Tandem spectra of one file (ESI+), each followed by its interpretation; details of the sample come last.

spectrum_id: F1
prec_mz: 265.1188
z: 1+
93.0703 Th, 92 (C7H9+)
95.0495 Th, 72 (C6H7O+)
99.0445 Th, 100 (C5H7O2+)
109.0651 Th, 74 (C7H9O+)
115.0545 Th, 192 (C9H7+)
117.0701 Th, 391 (C9H9+)
135.0805 Th, 68 (C9H11O+)
145.0648 Th, 850 (C10H9O+)
147.0804 Th, 70 (C10H11O+)
155.0603 Th, 73 (C10H7N2+)
156.0570 Th, 168 (C11H8O+•)
173.0597 Th, 999 (C11H9O2+ loss of C2H8N2O2)
190.0625 Th, 369 (C11H10O3+•)
203.0702 Th, 152 (C12H11O3+ loss of CH6N2O)
205.0859 Th, 837 (C12H13O3+ loss of CH4N2O)
217.0858 Th, 572
235.0960 Th, 78
247.1324 Th, 96
Annotation: C13H17N2O4+; most likely C13H16N2O4 as [M+H]+. No structure assigned. It comes off at 241 s.

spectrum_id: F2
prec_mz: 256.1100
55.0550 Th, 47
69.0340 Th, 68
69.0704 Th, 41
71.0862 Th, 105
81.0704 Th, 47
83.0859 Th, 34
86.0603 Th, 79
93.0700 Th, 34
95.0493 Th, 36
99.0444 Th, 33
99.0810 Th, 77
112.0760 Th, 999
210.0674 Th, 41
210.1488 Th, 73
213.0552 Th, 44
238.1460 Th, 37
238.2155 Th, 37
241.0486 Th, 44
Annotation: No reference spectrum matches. Tentative formulas, best first: C13H19ClNO2+, score 0.28. By mass alone: 86.0603 C4H8NO+, 71.0862 C5H11+, 69.0340 C4H5O+. It comes off at 241 s.

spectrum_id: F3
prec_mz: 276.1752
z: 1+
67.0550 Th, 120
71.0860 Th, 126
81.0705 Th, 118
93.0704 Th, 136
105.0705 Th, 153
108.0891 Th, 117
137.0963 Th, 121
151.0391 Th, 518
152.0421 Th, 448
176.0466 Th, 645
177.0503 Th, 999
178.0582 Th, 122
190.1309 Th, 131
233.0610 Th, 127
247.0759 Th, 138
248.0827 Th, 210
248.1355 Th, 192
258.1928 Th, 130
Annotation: Tentative composition C20H22N+. A better scan would help confirm this. It comes off at 243 s.

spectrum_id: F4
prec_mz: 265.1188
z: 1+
91.0546 Th, 61 (C7H7+)
93.0703 Th, 65 (C7H9+)
99.0444 Th, 67 (C5H7O2+)
109.0650 Th, 60 (C7H9O+)
115.0544 Th, 222 (C9H7+)
117.0701 Th, 442 (C9H9+)
145.0648 Th, 863 (C10H9O+)
147.0804 Th, 60 (C10H11O+)
155.0604 Th, 91 (C10H7N2+)
156.0570 Th, 184 (C11H8O+•)
159.0805 Th, 53 (C11H11O+)
173.0597 Th, 999 (C11H9O2+ loss of C2H8N2O2)
190.0624 Th, 391 (C11H10O3+•)
203.0703 Th, 161 (C12H11O3+ loss of CH6N2O)
205.0858 Th, 898 (C12H13O3+ loss of CH4N2O)
217.0858 Th, 558
235.0962 Th, 102
247.1324 Th, 78
Annotation: C13H17N2O4+; most likely C13H16N2O4 as [M+H]+. No structure assigned. It comes off at 242 s.

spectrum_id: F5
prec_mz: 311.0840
69.0341 Th, 324 (C4H5O+)
71.0498 Th, 257 (C4H7O+)
81.0704 Th, 311 (C6H9+)
93.0703 Th, 271 (C7H9+)
95.0859 Th, 311 (C7H11+)
99.0445 Th, 299 (C5H7O2+)
107.0858 Th, 393 (C8H11+)
108.0446 Th, 428 (C6H6NO+)
123.0806 Th, 328 (C8H11O+)
125.0962 Th, 384 (C8H13O+)
127.1119 Th, 273
155.1066 Th, 251 (C9H15O2+)
156.0113 Th, 339 (C6H6NO2S+)
156.0769 Th, 478 (C6H10N3O2+)
225.1122 Th, 390 (C10H15N3O3+•)
275.2003 Th, 402
293.2107 Th, 330
311.0815 Th, 999 (C12H15N4O4S+ (precursor))
Annotation: [M+H]+ of C12H14N4O4S; probably Sulfadimethoxine, COc1cc(NS(=O)(=O)c2ccc(N)cc2)nc(OC)n1 or a near isomer. A better scan would help confirm this. It comes off at 243 s.
Ranked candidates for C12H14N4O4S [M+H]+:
Sulfadimethoxine, COc1cc(NS(=O)(=O)c2ccc(N)cc2)nc(OC)n1: 0.31
Sulfadoxine, COc1ncnc(NS(=O)(=O)c2ccc(N)cc2)c1OC: 0.06
sulphamoprine, COc1cc(OC)nc(NS(=O)(=O)c2ccc(N)cc2)n1: 0.05
none of these: 0.58

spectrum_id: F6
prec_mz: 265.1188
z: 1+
81.0704 Th, 66 (C6H9+)
93.0704 Th, 89 (C7H9+)
99.0445 Th, 83 (C5H7O2+)
105.0701 Th, 65 (C8H9+)
109.0651 Th, 77 (C7H9O+)
115.0545 Th, 186 (C9H7+)
117.0701 Th, 403 (C9H9+)
145.0648 Th, 835 (C10H9O+)
147.0805 Th, 71 (C10H11O+)
155.0603 Th, 92 (C10H7N2+)
156.0569 Th, 167 (C11H8O+•)
173.0597 Th, 999 (C11H9O2+ loss of C2H8N2O2)
190.0624 Th, 362 (C11H10O3+•)
203.0702 Th, 156 (C12H11O3+ loss of CH6N2O)
205.0859 Th, 898 (C12H13O3+ loss of CH4N2O)
217.0859 Th, 583
235.0966 Th, 82
247.1329 Th, 107
Annotation: C13H17N2O4+; most likely C13H16N2O4 as [M+H]+. No structure assigned. It comes off at 242 s.

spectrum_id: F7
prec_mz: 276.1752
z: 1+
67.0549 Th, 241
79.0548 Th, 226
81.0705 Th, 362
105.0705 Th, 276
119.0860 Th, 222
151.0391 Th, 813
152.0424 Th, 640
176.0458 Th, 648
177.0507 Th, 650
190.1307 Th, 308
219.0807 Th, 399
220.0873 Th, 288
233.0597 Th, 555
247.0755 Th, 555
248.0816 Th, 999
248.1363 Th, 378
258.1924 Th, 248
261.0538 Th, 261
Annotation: Tentative composition C20H22N+. A better scan would help confirm this. It comes off at 242 s.

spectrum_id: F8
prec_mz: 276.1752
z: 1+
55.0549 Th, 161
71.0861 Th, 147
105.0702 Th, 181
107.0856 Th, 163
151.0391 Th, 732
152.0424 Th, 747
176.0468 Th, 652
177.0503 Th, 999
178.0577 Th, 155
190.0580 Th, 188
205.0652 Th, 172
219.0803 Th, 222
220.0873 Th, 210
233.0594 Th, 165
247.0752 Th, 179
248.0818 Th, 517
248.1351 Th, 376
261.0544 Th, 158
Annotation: Tentative composition C20H22N+. A better scan would help confirm this. It comes off at 242 s.

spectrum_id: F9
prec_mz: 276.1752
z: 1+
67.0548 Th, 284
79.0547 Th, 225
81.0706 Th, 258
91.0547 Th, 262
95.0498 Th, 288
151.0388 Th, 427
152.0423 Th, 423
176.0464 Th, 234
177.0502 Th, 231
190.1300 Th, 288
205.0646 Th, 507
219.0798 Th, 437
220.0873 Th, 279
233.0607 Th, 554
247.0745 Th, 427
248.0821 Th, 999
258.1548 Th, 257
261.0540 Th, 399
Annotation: Tentative composition C20H22N+. A better scan would help confirm this. It comes off at 241 s.

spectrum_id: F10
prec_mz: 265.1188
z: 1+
69.0341 Th, 157 (C4H5O+)
85.0653 Th, 135 (C5H9O+)
93.0703 Th, 198 (C7H9+)
95.0495 Th, 150 (C6H7O+)
99.0445 Th, 221 (C5H7O2+)
105.0702 Th, 131 (C8H9+)
109.0651 Th, 158 (C7H9O+)
115.0545 Th, 204 (C9H7+)
117.0701 Th, 472 (C9H9+)
145.0648 Th, 986 (C10H9O+)
156.0568 Th, 197 (C11H8O+•)
173.0597 Th, 995 (C11H9O2+ loss of C2H8N2O2)
190.0624 Th, 425 (C11H10O3+•)
203.0701 Th, 148 (C12H11O3+ loss of CH6N2O)
205.0858 Th, 999 (C12H13O3+ loss of CH4N2O)
205.1215 Th, 137
217.0858 Th, 604
247.1325 Th, 216
Annotation: Tentative composition C13H17N2O4+. It comes off at 240 s.

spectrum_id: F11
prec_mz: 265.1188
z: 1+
91.0547 Th, 104 (C7H7+)
93.0703 Th, 152 (C7H9+)
95.0496 Th, 114 (C6H7O+)
95.0859 Th, 106 (C7H11+)
99.0444 Th, 160 (C5H7O2+)
109.0650 Th, 121 (C7H9O+)
115.0545 Th, 180 (C9H7+)
117.0701 Th, 441 (C9H9+)
145.0648 Th, 868 (C10H9O+)
147.0806 Th, 101 (C10H11O+)
156.0569 Th, 174 (C11H8O+•)
173.0597 Th, 999 (C11H9O2+ loss of C2H8N2O2)
190.0625 Th, 366 (C11H10O3+•)
203.0703 Th, 159 (C12H11O3+ loss of CH6N2O)
205.0859 Th, 865 (C12H13O3+ loss of CH4N2O)
205.1213 Th, 101
217.0859 Th, 557
247.1328 Th, 167
Annotation: Tentative composition C13H17N2O4+. It comes off at 243 s.

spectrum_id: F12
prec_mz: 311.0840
69.0341 Th, 282 (C4H5O+)
81.0704 Th, 323 (C6H9+)
93.0703 Th, 335 (C7H9+)
95.0860 Th, 333 (C7H11+)
99.0444 Th, 243 (C5H7O2+)
105.0702 Th, 258 (C8H9+)
107.0858 Th, 360 (C8H11+)
108.0447 Th, 408 (C6H6NO+)
123.0806 Th, 303 (C8H11O+)
125.0963 Th, 336 (C8H13O+)
127.1119 Th, 233
156.0114 Th, 351 (C6H6NO2S+)
156.0768 Th, 579 (C6H10N3O2+)
225.1118 Th, 275 (C10H15N3O3+•)
247.0727 Th, 250 (C12H11N2O4+ loss of H4N2S)
275.2006 Th, 388
293.2113 Th, 354
311.0819 Th, 999 (C12H15N4O4S+ (precursor))
Annotation: [M+H]+ of C12H14N4O4S; probably Sulfadimethoxine, COc1cc(NS(=O)(=O)c2ccc(N)cc2)nc(OC)n1 or a near isomer. A better scan would help confirm this. It comes off at 242 s.
Ranked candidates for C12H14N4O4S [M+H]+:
Sulfadimethoxine, COc1cc(NS(=O)(=O)c2ccc(N)cc2)nc(OC)n1: 0.35
Sulfadoxine, COc1ncnc(NS(=O)(=O)c2ccc(N)cc2)c1OC: 0.07
sulphamoprine, COc1cc(OC)nc(NS(=O)(=O)c2ccc(N)cc2)n1: 0.05
none of these: 0.53

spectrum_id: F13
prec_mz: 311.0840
67.0549 Th, 260 (C5H7+)
69.0342 Th, 290 (C4H5O+)
71.0497 Th, 259 (C4H7O+)
81.0705 Th, 321 (C6H9+)
93.0703 Th, 346 (C7H9+)
95.0859 Th, 330 (C7H11+)
99.0444 Th, 266 (C5H7O2+)
105.0702 Th, 290 (C8H9+)
107.0858 Th, 450 (C8H11+)
108.0447 Th, 438 (C6H6NO+)
123.0806 Th, 354 (C8H11O+)
125.0963 Th, 404 (C8H13O+)
127.1118 Th, 264
156.0114 Th, 374 (C6H6NO2S+)
156.0768 Th, 599 (C6H10N3O2+)
275.2006 Th, 421
293.2112 Th, 367
311.0818 Th, 999 (C12H15N4O4S+ (precursor))
Annotation: [M+H]+ of C12H14N4O4S; probably Sulfadimethoxine, COc1cc(NS(=O)(=O)c2ccc(N)cc2)nc(OC)n1 or a near isomer. A better scan would help confirm this. It comes off at 241 s.
Ranked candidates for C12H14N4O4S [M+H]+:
Sulfadimethoxine, COc1cc(NS(=O)(=O)c2ccc(N)cc2)nc(OC)n1: 0.35
Sulfadoxine, COc1ncnc(NS(=O)(=O)c2ccc(N)cc2)c1OC: 0.07
sulphamoprine, COc1cc(OC)nc(NS(=O)(=O)c2ccc(N)cc2)n1: 0.05
none of these: 0.53

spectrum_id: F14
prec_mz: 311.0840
69.0341 Th, 257 (C4H5O+)
71.0498 Th, 268 (C4H7O+)
81.0704 Th, 320 (C6H9+)
93.0703 Th, 301 (C7H9+)
95.0860 Th, 283 (C7H11+)
99.0445 Th, 254 (C5H7O2+)
105.0702 Th, 294 (C8H9+)
107.0858 Th, 485 (C8H11+)
108.0447 Th, 432 (C6H6NO+)
119.0858 Th, 258 (C9H11+)
123.0806 Th, 356 (C8H11O+)
125.0963 Th, 391 (C8H13O+)
127.1120 Th, 260
156.0114 Th, 332 (C6H6NO2S+)
156.0768 Th, 497 (C6H10N3O2+)
275.2000 Th, 356
293.2106 Th, 328
311.0811 Th, 999 (C12H15N4O4S+ (precursor))
Annotation: [M+H]+ of C12H14N4O4S; probably Sulfadimethoxine, COc1cc(NS(=O)(=O)c2ccc(N)cc2)nc(OC)n1 or a near isomer. A better scan would help confirm this. It comes off at 241 s.
Ranked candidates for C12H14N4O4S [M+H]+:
Sulfadimethoxine, COc1cc(NS(=O)(=O)c2ccc(N)cc2)nc(OC)n1: 0.35
Sulfadoxine, COc1ncnc(NS(=O)(=O)c2ccc(N)cc2)c1OC: 0.07
sulphamoprine, COc1cc(OC)nc(NS(=O)(=O)c2ccc(N)cc2)n1: 0.05
none of these: 0.53

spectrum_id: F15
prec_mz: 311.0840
67.0548 Th, 232 (C5H7+)
69.0341 Th, 339 (C4H5O+)
81.0704 Th, 323 (C6H9+)
93.0703 Th, 305 (C7H9+)
95.0860 Th, 302 (C7H11+)
99.0444 Th, 289 (C5H7O2+)
105.0703 Th, 265 (C8H9+)
107.0858 Th, 361 (C8H11+)
108.0447 Th, 434 (C6H6NO+)
123.0807 Th, 337 (C8H11O+)
125.0962 Th, 334 (C8H13O+)
127.1118 Th, 232
156.0114 Th, 367 (C6H6NO2S+)
156.0768 Th, 548 (C6H10N3O2+)
225.1121 Th, 395 (C10H15N3O3+•)
275.2004 Th, 384
293.2108 Th, 330
311.0817 Th, 999 (C12H15N4O4S+ (precursor))
Annotation: [M+H]+ of C12H14N4O4S; probably Sulfadimethoxine, COc1cc(NS(=O)(=O)c2ccc(N)cc2)nc(OC)n1 or a near isomer. A better scan would help confirm this. It comes off at 243 s.
Ranked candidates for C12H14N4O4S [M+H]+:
Sulfadimethoxine, COc1cc(NS(=O)(=O)c2ccc(N)cc2)nc(OC)n1: 0.31
Sulfadoxine, COc1ncnc(NS(=O)(=O)c2ccc(N)cc2)c1OC: 0.06
sulphamoprine, COc1cc(OC)nc(NS(=O)(=O)c2ccc(N)cc2)n1: 0.05
none of these: 0.58

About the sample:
Source given for the study: chemicals
Acquired on: Q Exactive Plus
Material: carnitine
Dose: 1 uM
Setting: Glass surface
Time: 10080 min
Data set: Swabbing Project Massive Documents data
Repository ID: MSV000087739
